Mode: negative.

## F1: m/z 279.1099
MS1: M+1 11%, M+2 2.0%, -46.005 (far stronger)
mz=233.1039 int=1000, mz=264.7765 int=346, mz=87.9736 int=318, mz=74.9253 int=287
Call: Tentative composition C12H15N4O4-. Eluted at 126 s. CE 57.
Peak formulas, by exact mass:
- 233.1039 C11H13N4O2- (loss of CH2O2)

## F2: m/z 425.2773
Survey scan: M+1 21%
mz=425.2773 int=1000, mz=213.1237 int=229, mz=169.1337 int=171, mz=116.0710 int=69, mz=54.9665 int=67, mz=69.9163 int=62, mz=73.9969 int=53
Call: C21H37N4O5-; most likely C21H38N4O5 as [M-H]-. No structure assigned. Eluted at 125 s. CE 57.
Peak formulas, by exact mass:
- 116.0710 C5H10NO2-
- 169.1337 C9H17N2O-
- 213.1237 C10H17N2O3-
- 425.2773 C21H37N4O5- precursor
Ranked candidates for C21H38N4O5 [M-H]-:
- CC(C)CC(NC(=O)C(N)C(C)C)C(=O)N1CCCC1C(=O)NC(C(=O)O)C(C)C 0.11
- CCC(C)C(NC(=O)C(N)C(C)C)C(=O)N1CCCC1C(=O)NC(C(=O)O)C(C)C (in silico) 0.05
- CC(C)CC(N)C(=O)NC(C(=O)N1CCCC1C(=O)NC(C(=O)O)C(C)C)C(C)C (in silico) 0.04
- CCC(C)C(N)C(=O)NC(C(=O)N1CCCC1C(=O)NC(C(=O)O)C(C)C)C(C)C (in silico) 0.03
- none of these 0.77

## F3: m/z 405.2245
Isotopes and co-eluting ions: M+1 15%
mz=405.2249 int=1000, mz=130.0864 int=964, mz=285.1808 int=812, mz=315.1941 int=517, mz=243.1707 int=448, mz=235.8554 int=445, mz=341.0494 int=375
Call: C18H33N2O8-; most likely C18H34N2O8 as [M-H]-. No structure assigned. Eluted at 127 s. CE 57.
Peak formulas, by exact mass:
- 130.0864 C6H12NO2-
- 243.1707 C12H23N2O3-
- 285.1808 C14H25N2O4-
- 405.2249 C18H33N2O8- precursor

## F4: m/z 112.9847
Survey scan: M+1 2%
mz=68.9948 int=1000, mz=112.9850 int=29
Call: Likely Trifluoroacetic acid, O=C(O)C(F)(F)F (C2HF3O2, [M-H]-). Class: Carboxylic acids and derivatives. This scan alone may not settle the call. Eluted at 125 s. CE 57.
Peak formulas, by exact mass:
- 68.9948 CF3- (loss of CO2)
- 112.9850 C2F3O2- precursor
Ranked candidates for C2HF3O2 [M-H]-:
- Trifluoroacetic acid, O=C(O)C(F)(F)F 0.77
- none of these 0.23

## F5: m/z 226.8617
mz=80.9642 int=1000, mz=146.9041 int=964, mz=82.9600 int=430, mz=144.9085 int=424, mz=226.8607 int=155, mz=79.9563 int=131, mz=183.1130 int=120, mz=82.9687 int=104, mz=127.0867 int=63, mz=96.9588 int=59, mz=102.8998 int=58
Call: Reads as inorganic or metal-containing ion. The spectrum may be mixed. Eluted at 124 s. CE 57.

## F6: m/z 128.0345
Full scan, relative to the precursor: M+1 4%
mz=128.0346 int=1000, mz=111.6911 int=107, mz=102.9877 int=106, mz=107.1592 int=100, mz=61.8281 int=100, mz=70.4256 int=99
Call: Ion formula C5H6NO3-; adduct and structure open. This scan alone may not settle the call. Eluted at 126 s. CE 57.

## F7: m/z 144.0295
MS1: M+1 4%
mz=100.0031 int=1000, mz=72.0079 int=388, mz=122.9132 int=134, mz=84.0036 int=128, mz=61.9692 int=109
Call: C5H6NO4-; most likely C5H7NO4 as [M-H]-. No structure assigned. Eluted at 126 s. CE 57.
Peak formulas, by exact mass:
- 72.0079 C2H2NO2- (loss of C3H4O2)
- 100.0031 C3H2NO3- (loss of C2H4O)

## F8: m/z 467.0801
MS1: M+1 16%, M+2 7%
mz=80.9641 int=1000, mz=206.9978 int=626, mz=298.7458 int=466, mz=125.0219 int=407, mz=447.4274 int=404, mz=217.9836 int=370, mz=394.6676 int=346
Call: Reads as inorganic or metal-containing ion. This scan alone may not settle the call. Eluted at 125 s. CE 57.

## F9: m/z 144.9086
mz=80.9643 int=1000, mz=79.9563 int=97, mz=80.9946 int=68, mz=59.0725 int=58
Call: Reads as inorganic or metal-containing ion. Eluted at 125 s. CE 57.

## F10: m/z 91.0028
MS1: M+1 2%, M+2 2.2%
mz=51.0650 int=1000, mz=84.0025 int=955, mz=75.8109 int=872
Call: Reads as inorganic or metal-containing ion. This scan alone may not settle the call. Eluted at 128 s. CE 57.

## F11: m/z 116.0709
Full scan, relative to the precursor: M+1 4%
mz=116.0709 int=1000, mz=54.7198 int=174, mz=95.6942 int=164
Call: Tentative composition C5H10NO2-. This scan alone may not settle the call. Eluted at 125 s. CE 57.

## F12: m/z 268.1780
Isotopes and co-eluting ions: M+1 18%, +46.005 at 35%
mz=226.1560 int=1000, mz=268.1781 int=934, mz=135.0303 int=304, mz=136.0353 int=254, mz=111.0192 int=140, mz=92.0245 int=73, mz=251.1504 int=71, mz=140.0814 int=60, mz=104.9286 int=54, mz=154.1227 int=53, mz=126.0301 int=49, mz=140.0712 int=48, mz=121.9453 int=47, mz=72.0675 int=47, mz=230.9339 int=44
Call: C12H22N5O2-; most likely C12H23N5O2 as [M-H]-. No structure assigned. Class: Carboxylic acids and derivatives. Eluted at 128 s. CE 57.
Peak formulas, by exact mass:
- 92.0245 C4H2N3-
- 111.0192 C4H3N2O2-
- 126.0301 C4H4N3O2-
- 135.0303 C5H3N4O-
- 140.0712 C7H10NO2-
- 140.0814 C6H10N3O-
- 154.1227 C9H16NO-
- 226.1560 C11H20N3O2- (loss of CH2N2)
- 251.1504 C12H19N4O2- (loss of NH3)
- 268.1781 C12H22N5O2- precursor
Ranked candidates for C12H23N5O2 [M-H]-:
- cyclo(L-Leu-Arg), CC(C)CC1NC(=O)C(CCCNC(=N)N)NC1=O 0.31
- CCC(C)C1NC(=O)C(CCCNC(=N)N)NC1=O (in silico) 0.04
- none of these 0.65

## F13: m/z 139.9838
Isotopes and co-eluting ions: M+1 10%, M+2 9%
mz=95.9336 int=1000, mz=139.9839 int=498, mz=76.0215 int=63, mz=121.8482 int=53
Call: Tentative composition C2H6NO2S2-. Eluted at 128 s. CE 57.
Peak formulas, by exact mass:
- 76.0215 C2H6NS- (loss of O2S)
- 139.9839 C2H6NO2S2- precursor
Ranked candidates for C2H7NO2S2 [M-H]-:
- Thiotaurine, NCCS(=O)(O)=S 0.48
- none of these 0.52

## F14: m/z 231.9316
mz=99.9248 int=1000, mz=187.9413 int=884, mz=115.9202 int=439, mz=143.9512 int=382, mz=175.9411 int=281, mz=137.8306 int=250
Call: Reads as inorganic or metal-containing ion. Eluted at 124 s. CE 57.

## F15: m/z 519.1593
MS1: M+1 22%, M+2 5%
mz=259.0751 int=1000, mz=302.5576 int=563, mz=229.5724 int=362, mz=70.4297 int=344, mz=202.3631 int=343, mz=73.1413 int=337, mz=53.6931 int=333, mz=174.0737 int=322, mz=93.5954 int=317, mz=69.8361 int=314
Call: Ion formula C20H31N4O8S2-; adduct and structure open. Another ion of the same compound would help confirm this. Much of the strong signal is not assigned to this ion. Eluted at 125 s. CE 57.

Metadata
Instrument: Thermo Q Exactive HF hybrid Orbitrap
Preparation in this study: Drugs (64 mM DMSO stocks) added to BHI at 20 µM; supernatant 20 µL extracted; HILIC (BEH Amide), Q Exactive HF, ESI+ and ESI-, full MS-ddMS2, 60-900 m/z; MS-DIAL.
Study design: Brain Heart Infusion bacterial growth medium was spiked with individual drugs to test whether drugs remain intact. These medium-only samples were compared with drug-treated stool-derived communities from another study. Each drug was run in positive and negative HILIC mode.
Run type: medium control
Medium: Brain Heart Infusion
Dose: 20 µM
Material: bacterial growth medium
Project: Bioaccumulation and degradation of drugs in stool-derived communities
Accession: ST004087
